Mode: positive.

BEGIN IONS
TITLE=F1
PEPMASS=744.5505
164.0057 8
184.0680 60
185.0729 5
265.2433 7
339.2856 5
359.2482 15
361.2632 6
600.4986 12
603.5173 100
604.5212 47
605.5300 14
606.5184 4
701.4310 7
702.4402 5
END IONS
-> Ion formula probably C41H79NO8P+. RT 726 s.
Peaks: 605.5300: C35H74O5P+; 359.2482: C22H33NO3+•

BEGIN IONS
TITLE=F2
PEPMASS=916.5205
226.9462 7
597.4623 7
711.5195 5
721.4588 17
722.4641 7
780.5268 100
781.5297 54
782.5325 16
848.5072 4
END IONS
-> Ion formula probably C46H78NO17+. RT 729 s.
Peaks: 848.5072: C42H74NO16+ (C4H4O lost); 780.5268: C43H74NO11+; 711.5195: C44H71O7+; 597.4623: C31H65O10+

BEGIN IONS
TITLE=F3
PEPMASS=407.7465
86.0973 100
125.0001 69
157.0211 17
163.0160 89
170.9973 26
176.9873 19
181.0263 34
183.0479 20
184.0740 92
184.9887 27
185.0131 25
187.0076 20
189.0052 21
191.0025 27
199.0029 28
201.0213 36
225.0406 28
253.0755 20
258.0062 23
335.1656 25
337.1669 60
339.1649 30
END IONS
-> Small ions: 86.0973 C5H12N+. Formula: undetermined. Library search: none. RT 731 s.

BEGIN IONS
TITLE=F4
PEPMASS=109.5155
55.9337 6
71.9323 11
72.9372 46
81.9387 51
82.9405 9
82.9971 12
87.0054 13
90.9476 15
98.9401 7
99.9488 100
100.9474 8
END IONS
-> Reads as inorganic or metal-containing ion. RT 744 s.

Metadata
Organism: Homo sapiens
MS platform: maXis
Study design: Stool and serum metabolomes of patients with inflammatory bowel disease (Crohn's disease, ulcerative colitis) and healthy controls were profiled by untargeted LC-MS/MS. The design compares disease groups and sample types to find molecular signatures of Crohn's disease location and severity.
Sample metadata: material: blood serum; clinical group: inflammatory bowel disease
Title: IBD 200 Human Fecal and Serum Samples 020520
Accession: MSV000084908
